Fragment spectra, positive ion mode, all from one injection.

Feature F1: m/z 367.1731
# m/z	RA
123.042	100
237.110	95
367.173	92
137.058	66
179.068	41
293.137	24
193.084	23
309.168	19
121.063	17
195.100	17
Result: C17H28NaO7+; most likely C17H28O7 as [M+Na]+. No structure assigned. It comes off at 12.2 min.
Peak formulas, by exact mass: 367.173 C17H28NaO7+ (precursor); 309.168 C15H26NaO5+; 293.137 C14H22NaO5+; 237.110 C11H18NaO4+; 195.100 C9H16NaO3+; 193.084 C9H14NaO3+; 179.068 C8H12NaO3+; 137.058 C6H10NaO2+; 123.042 C5H8NaO2+; 121.063 C6H10NaO+

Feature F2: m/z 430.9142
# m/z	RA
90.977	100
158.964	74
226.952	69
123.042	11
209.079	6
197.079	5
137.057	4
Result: Reads as salt cluster ion (C6H6O12Na7+). It comes off at 12.2 min.

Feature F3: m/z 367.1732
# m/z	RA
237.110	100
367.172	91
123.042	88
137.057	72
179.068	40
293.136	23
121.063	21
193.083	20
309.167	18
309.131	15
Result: C17H28NaO7+; most likely C17H28O7 as [M+Na]+. No structure assigned. It comes off at 12.0 min.
Peak formulas, by exact mass: 367.172 C17H28NaO7+ (precursor); 309.167 C15H26NaO5+; 309.131 C14H22NaO6+; 293.136 C14H22NaO5+; 237.110 C11H18NaO4+; 193.083 C9H14NaO3+; 179.068 C8H12NaO3+; 137.057 C6H10NaO2+; 123.042 C5H8NaO2+; 121.063 C6H10NaO+

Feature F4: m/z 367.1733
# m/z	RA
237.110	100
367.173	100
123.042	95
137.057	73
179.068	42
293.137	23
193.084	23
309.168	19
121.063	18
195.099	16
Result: C17H28NaO7+; most likely C17H28O7 as [M+Na]+. No structure assigned. It comes off at 12.1 min.
Peak formulas, by exact mass: 367.173 C17H28NaO7+ (precursor); 309.168 C15H26NaO5+; 293.137 C14H22NaO5+; 237.110 C11H18NaO4+; 195.099 C9H16NaO3+; 193.084 C9H14NaO3+; 179.068 C8H12NaO3+; 137.057 C6H10NaO2+; 123.042 C5H8NaO2+; 121.063 C6H10NaO+

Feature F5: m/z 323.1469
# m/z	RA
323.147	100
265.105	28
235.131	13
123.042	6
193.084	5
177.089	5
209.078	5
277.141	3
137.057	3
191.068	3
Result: C15H24NaO6+; most likely C15H24O6 as [M+Na]+. No structure assigned. It comes off at 11.9 min.
Peak formulas, by exact mass: 323.147 C15H24NaO6+ (precursor); 277.141 C14H22NaO4+; 265.105 C12H18NaO5+; 235.131 C12H20NaO3+; 209.078 C9H14NaO4+; 193.084 C9H14NaO3+; 191.068 C9H12NaO3+; 177.089 C9H14NaO2+; 137.057 C6H10NaO2+; 123.042 C5H8NaO2+

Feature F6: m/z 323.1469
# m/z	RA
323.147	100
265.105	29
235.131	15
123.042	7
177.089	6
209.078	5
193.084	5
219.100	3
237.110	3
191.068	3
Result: C15H24NaO6+; most likely C15H24O6 as [M+Na]+. No structure assigned. It comes off at 12.2 min.
Peak formulas, by exact mass: 323.147 C15H24NaO6+ (precursor); 265.105 C12H18NaO5+; 237.110 C11H18NaO4+; 235.131 C12H20NaO3+; 219.100 C11H16NaO3+; 209.078 C9H14NaO4+; 193.084 C9H14NaO3+; 191.068 C9H12NaO3+; 177.089 C9H14NaO2+; 123.042 C5H8NaO2+

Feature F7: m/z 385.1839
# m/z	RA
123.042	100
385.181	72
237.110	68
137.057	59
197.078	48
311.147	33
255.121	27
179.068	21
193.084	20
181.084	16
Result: Ion formula probably C17H30NaO8+. It comes off at 12.2 min.
Peak formulas, by exact mass: 385.181 C17H30NaO8+ (precursor); 311.147 C14H24NaO6+; 255.121 C11H20NaO5+; 237.110 C11H18NaO4+; 197.078 C8H14NaO4+; 193.084 C9H14NaO3+; 181.084 C8H14NaO3+; 179.068 C8H12NaO3+; 137.057 C6H10NaO2+; 123.042 C5H8NaO2+

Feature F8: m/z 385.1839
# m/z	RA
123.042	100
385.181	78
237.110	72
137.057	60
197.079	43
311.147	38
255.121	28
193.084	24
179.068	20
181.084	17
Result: Ion formula probably C17H30NaO8+. It comes off at 12.1 min.
Peak formulas, by exact mass: 385.181 C17H30NaO8+ (precursor); 311.147 C14H24NaO6+; 255.121 C11H20NaO5+; 237.110 C11H18NaO4+; 197.079 C8H14NaO4+; 193.084 C9H14NaO3+; 181.084 C8H14NaO3+; 179.068 C8H12NaO3+; 137.057 C6H10NaO2+; 123.042 C5H8NaO2+

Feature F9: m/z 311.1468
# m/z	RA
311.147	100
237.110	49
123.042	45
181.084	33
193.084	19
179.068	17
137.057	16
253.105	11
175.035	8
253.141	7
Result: C14H24NaO6+; most likely C14H24O6 as [M+Na]+. No structure assigned. It comes off at 12.2 min.
Peak formulas, by exact mass: 311.147 C14H24NaO6+ (precursor); 253.141 C12H22NaO4+; 253.105 C11H18NaO5+; 237.110 C11H18NaO4+; 193.084 C9H14NaO3+; 181.084 C8H14NaO3+; 179.068 C8H12NaO3+; 137.057 C6H10NaO2+; 123.042 C5H8NaO2+

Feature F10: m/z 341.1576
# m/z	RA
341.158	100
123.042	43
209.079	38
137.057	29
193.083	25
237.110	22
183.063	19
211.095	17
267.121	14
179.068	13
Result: C15H26NaO7+; most likely C15H26O7 as [M+Na]+. No structure assigned. It comes off at 12.2 min.
Peak formulas, by exact mass: 341.158 C15H26NaO7+ (precursor); 267.121 C12H20NaO5+; 237.110 C11H18NaO4+; 211.095 C9H16NaO4+; 209.079 C9H14NaO4+; 193.083 C9H14NaO3+; 183.063 C7H12NaO4+; 179.068 C8H12NaO3+; 137.057 C6H10NaO2+; 123.042 C5H8NaO2+

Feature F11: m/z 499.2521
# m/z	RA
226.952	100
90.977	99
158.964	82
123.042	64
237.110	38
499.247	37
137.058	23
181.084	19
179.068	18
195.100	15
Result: Ion formula probably C23H40NaO10+. It comes off at 12.0 min.

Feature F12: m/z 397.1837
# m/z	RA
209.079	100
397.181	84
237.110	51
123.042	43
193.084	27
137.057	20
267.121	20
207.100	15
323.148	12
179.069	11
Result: Formula candidates: C18H30NaO8+ (score 0.29, explains 87%). It comes off at 12.2 min.

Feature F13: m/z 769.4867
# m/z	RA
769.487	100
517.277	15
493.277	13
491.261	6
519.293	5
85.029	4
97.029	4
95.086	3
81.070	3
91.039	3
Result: Low-mass fragments fit 97.029 C5H5O2+, 95.086 C7H11+, 91.039 C3H7O3+, 85.029 C4H5O2+, 81.070 C6H9+. It comes off at 11.9 min.

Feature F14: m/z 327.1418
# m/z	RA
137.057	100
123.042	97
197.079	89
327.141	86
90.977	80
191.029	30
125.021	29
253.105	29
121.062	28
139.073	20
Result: C14H24NaO7+; most likely C14H24O7 as [M+Na]+. No structure assigned. It comes off at 12.2 min.
Peak formulas, by exact mass: 327.141 C14H24NaO7+ (precursor); 253.105 C11H18NaO5+; 197.079 C8H14NaO4+; 139.073 C6H12NaO2+; 137.057 C6H10NaO2+; 125.021 C4H6NaO3+; 123.042 C5H8NaO2+; 121.062 C6H10NaO+

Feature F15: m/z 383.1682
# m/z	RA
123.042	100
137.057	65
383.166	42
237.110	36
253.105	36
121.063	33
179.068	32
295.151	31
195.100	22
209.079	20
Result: C17H28NaO8+; most likely C17H28O8 as [M+Na]+. No structure assigned. It comes off at 12.0 min.
Peak formulas, by exact mass: 383.166 C17H28NaO8+ (precursor); 295.151 C14H24NaO5+; 253.105 C11H18NaO5+; 237.110 C11H18NaO4+; 209.079 C9H14NaO4+; 195.100 C9H16NaO3+; 179.068 C8H12NaO3+; 137.057 C6H10NaO2+; 123.042 C5H8NaO2+; 121.063 C6H10NaO+

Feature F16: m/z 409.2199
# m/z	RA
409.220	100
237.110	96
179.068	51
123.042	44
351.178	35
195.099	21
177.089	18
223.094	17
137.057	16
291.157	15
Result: C20H34NaO7+; most likely C20H34O7 as [M+Na]+. No structure assigned. It comes off at 12.2 min.
Peak formulas, by exact mass: 409.220 C20H34NaO7+ (precursor); 351.178 C17H28NaO6+; 291.157 C15H24NaO4+; 237.110 C11H18NaO4+; 223.094 C10H16NaO4+; 195.099 C9H16NaO3+; 179.068 C8H12NaO3+; 177.089 C9H14NaO2+; 137.057 C6H10NaO2+; 123.042 C5H8NaO2+

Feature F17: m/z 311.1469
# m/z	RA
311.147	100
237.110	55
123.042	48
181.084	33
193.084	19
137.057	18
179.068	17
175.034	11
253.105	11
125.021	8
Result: C14H24NaO6+; most likely C14H24O6 as [M+Na]+. No structure assigned. It comes off at 12.1 min.
Peak formulas, by exact mass: 311.147 C14H24NaO6+ (precursor); 253.105 C11H18NaO5+; 237.110 C11H18NaO4+; 193.084 C9H14NaO3+; 181.084 C8H14NaO3+; 179.068 C8H12NaO3+; 137.057 C6H10NaO2+; 125.021 C4H6NaO3+; 123.042 C5H8NaO2+

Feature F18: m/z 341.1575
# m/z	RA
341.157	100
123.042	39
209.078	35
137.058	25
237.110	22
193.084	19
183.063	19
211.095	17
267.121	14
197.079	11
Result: C15H26NaO7+; most likely C15H26O7 as [M+Na]+. No structure assigned. It comes off at 12.0 min.
Peak formulas, by exact mass: 341.157 C15H26NaO7+ (precursor); 267.121 C12H20NaO5+; 237.110 C11H18NaO4+; 211.095 C9H16NaO4+; 209.078 C9H14NaO4+; 197.079 C8H14NaO4+; 193.084 C9H14NaO3+; 183.063 C7H12NaO4+; 137.058 C6H10NaO2+; 123.042 C5H8NaO2+

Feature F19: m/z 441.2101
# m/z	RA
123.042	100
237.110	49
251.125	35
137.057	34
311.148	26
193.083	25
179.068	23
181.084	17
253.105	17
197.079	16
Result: C20H34NaO9+; most likely C20H34O9 as [M+Na]+. No structure assigned. It comes off at 12.2 min.
Peak formulas, by exact mass: 311.148 C14H24NaO6+; 253.105 C11H18NaO5+; 251.125 C12H20NaO4+; 237.110 C11H18NaO4+; 197.079 C8H14NaO4+; 193.083 C9H14NaO3+; 181.084 C8H14NaO3+; 179.068 C8H12NaO3+; 137.057 C6H10NaO2+; 123.042 C5H8NaO2+

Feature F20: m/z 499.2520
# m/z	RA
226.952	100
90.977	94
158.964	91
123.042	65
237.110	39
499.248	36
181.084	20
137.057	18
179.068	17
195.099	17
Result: Ion formula probably C23H40NaO10+. Some main peaks are unassigned, so the spectrum may be mixed. It comes off at 12.1 min.

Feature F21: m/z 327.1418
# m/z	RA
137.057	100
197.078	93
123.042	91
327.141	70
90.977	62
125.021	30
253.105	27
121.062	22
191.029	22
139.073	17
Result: C14H24NaO7+; most likely C14H24O7 as [M+Na]+. No structure assigned. It comes off at 12.0 min.
Peak formulas, by exact mass: 327.141 C14H24NaO7+ (precursor); 253.105 C11H18NaO5+; 197.078 C8H14NaO4+; 139.073 C6H12NaO2+; 137.057 C6H10NaO2+; 125.021 C4H6NaO3+; 123.042 C5H8NaO2+; 121.062 C6H10NaO+

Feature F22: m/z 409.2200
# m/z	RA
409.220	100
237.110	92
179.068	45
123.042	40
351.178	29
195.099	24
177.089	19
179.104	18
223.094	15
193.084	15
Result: C20H34NaO7+; most likely C20H34O7 as [M+Na]+. No structure assigned. It comes off at 11.9 min.
Peak formulas, by exact mass: 409.220 C20H34NaO7+ (precursor); 351.178 C17H28NaO6+; 237.110 C11H18NaO4+; 223.094 C10H16NaO4+; 195.099 C9H16NaO3+; 193.084 C9H14NaO3+; 179.104 C9H16NaO2+; 179.068 C8H12NaO3+; 177.089 C9H14NaO2+; 123.042 C5H8NaO2+

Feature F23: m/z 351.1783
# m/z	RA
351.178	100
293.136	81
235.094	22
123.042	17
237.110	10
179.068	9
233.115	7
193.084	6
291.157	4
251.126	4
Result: C17H28NaO6+; most likely C17H28O6 as [M+Na]+. No structure assigned. It comes off at 12.1 min.
Peak formulas, by exact mass: 351.178 C17H28NaO6+ (precursor); 293.136 C14H22NaO5+; 291.157 C15H24NaO4+; 251.126 C12H20NaO4+; 237.110 C11H18NaO4+; 235.094 C11H16NaO4+; 233.115 C12H18NaO3+; 193.084 C9H14NaO3+; 179.068 C8H12NaO3+; 123.042 C5H8NaO2+

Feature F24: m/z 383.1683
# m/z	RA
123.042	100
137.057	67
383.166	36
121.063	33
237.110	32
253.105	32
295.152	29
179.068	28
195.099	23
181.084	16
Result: C17H28NaO8+; most likely C17H28O8 as [M+Na]+. No structure assigned. It comes off at 12.1 min.
Peak formulas, by exact mass: 383.166 C17H28NaO8+ (precursor); 295.152 C14H24NaO5+; 253.105 C11H18NaO5+; 237.110 C11H18NaO4+; 195.099 C9H16NaO3+; 181.084 C8H14NaO3+; 179.068 C8H12NaO3+; 137.057 C6H10NaO2+; 123.042 C5H8NaO2+; 121.063 C6H10NaO+

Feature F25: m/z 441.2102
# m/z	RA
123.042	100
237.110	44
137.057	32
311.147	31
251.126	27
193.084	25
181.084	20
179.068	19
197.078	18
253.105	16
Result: C20H34NaO9+; most likely C20H34O9 as [M+Na]+. No structure assigned. It comes off at 12.1 min.
Peak formulas, by exact mass: 311.147 C14H24NaO6+; 253.105 C11H18NaO5+; 251.126 C12H20NaO4+; 237.110 C11H18NaO4+; 197.078 C8H14NaO4+; 193.084 C9H14NaO3+; 181.084 C8H14NaO3+; 179.068 C8H12NaO3+; 137.057 C6H10NaO2+; 123.042 C5H8NaO2+

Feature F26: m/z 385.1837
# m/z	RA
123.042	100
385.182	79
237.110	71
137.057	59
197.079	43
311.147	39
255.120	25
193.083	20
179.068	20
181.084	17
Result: Ion formula probably C17H30NaO8+. It comes off at 12.0 min.
Peak formulas, by exact mass: 385.182 C17H30NaO8+ (precursor); 311.147 C14H24NaO6+; 255.120 C11H20NaO5+; 237.110 C11H18NaO4+; 197.079 C8H14NaO4+; 193.083 C9H14NaO3+; 181.084 C8H14NaO3+; 179.068 C8H12NaO3+; 137.057 C6H10NaO2+; 123.042 C5H8NaO2+

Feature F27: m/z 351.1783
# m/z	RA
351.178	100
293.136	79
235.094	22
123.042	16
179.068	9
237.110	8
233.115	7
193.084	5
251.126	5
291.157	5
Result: C17H28NaO6+; most likely C17H28O6 as [M+Na]+. No structure assigned. It comes off at 12.2 min.
Peak formulas, by exact mass: 351.178 C17H28NaO6+ (precursor); 293.136 C14H22NaO5+; 291.157 C15H24NaO4+; 251.126 C12H20NaO4+; 237.110 C11H18NaO4+; 235.094 C11H16NaO4+; 233.115 C12H18NaO3+; 193.084 C9H14NaO3+; 179.068 C8H12NaO3+; 123.042 C5H8NaO2+

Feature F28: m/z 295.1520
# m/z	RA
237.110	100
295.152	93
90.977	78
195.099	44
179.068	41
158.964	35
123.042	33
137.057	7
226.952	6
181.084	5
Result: Ion formula probably C14H24NaO5+. It comes off at 12.1 min.
Peak formulas, by exact mass: 295.152 C14H24NaO5+ (precursor); 237.110 C11H18NaO4+; 195.099 C9H16NaO3+; 181.084 C8H14NaO3+; 179.068 C8H12NaO3+; 137.057 C6H10NaO2+; 123.042 C5H8NaO2+

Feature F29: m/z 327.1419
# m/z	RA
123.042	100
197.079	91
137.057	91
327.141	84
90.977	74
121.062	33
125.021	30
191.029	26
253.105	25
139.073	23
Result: C14H24NaO7+; most likely C14H24O7 as [M+Na]+. No structure assigned. It comes off at 12.1 min.
Peak formulas, by exact mass: 327.141 C14H24NaO7+ (precursor); 253.105 C11H18NaO5+; 197.079 C8H14NaO4+; 139.073 C6H12NaO2+; 137.057 C6H10NaO2+; 125.021 C4H6NaO3+; 123.042 C5H8NaO2+; 121.062 C6H10NaO+

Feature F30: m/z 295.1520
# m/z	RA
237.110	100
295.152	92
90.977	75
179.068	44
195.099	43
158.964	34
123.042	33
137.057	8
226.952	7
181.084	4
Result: Ion formula probably C14H24NaO5+. It comes off at 12.2 min.
Peak formulas, by exact mass: 295.152 C14H24NaO5+ (precursor); 237.110 C11H18NaO4+; 195.099 C9H16NaO3+; 181.084 C8H14NaO3+; 179.068 C8H12NaO3+; 137.057 C6H10NaO2+; 123.042 C5H8NaO2+

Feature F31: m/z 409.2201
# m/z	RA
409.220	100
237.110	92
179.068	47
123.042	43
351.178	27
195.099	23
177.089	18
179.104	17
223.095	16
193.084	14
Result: C20H34NaO7+; most likely C20H34O7 as [M+Na]+. No structure assigned. This scan alone may not settle the call. It comes off at 12.1 min.
Peak formulas, by exact mass: 409.220 C20H34NaO7+ (precursor); 351.178 C17H28NaO6+; 237.110 C11H18NaO4+; 223.095 C10H16NaO4+; 195.099 C9H16NaO3+; 193.084 C9H14NaO3+; 179.104 C9H16NaO2+; 179.068 C8H12NaO3+; 177.089 C9H14NaO2+; 123.042 C5H8NaO2+

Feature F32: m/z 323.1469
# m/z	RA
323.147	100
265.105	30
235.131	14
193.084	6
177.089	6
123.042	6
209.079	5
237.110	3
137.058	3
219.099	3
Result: C15H24NaO6+; most likely C15H24O6 as [M+Na]+. No structure assigned. It comes off at 12.1 min.
Peak formulas, by exact mass: 323.147 C15H24NaO6+ (precursor); 265.105 C12H18NaO5+; 237.110 C11H18NaO4+; 235.131 C12H20NaO3+; 219.099 C11H16NaO3+; 209.079 C9H14NaO4+; 193.084 C9H14NaO3+; 177.089 C9H14NaO2+; 137.058 C6H10NaO2+; 123.042 C5H8NaO2+

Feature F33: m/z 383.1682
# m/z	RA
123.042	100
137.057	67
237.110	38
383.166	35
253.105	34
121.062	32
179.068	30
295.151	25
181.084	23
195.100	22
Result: C17H28NaO8+; most likely C17H28O8 as [M+Na]+. No structure assigned. It comes off at 12.2 min.
Peak formulas, by exact mass: 383.166 C17H28NaO8+ (precursor); 295.151 C14H24NaO5+; 253.105 C11H18NaO5+; 237.110 C11H18NaO4+; 195.100 C9H16NaO3+; 181.084 C8H14NaO3+; 179.068 C8H12NaO3+; 137.057 C6H10NaO2+; 123.042 C5H8NaO2+; 121.062 C6H10NaO+

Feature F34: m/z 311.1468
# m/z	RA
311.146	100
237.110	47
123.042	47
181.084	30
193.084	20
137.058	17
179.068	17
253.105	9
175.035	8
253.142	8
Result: C14H24NaO6+; most likely C14H24O6 as [M+Na]+. No structure assigned. It comes off at 12.0 min.
Peak formulas, by exact mass: 311.146 C14H24NaO6+ (precursor); 253.142 C12H22NaO4+; 253.105 C11H18NaO5+; 237.110 C11H18NaO4+; 193.084 C9H14NaO3+; 181.084 C8H14NaO3+; 179.068 C8H12NaO3+; 137.058 C6H10NaO2+; 123.042 C5H8NaO2+

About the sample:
Organism listed for the study: Coral
Instrument: Q Exactive
Sample metadata: material: whole coral
Title: Coral Organelles
Keywords: Coral, non-targted metabolomics
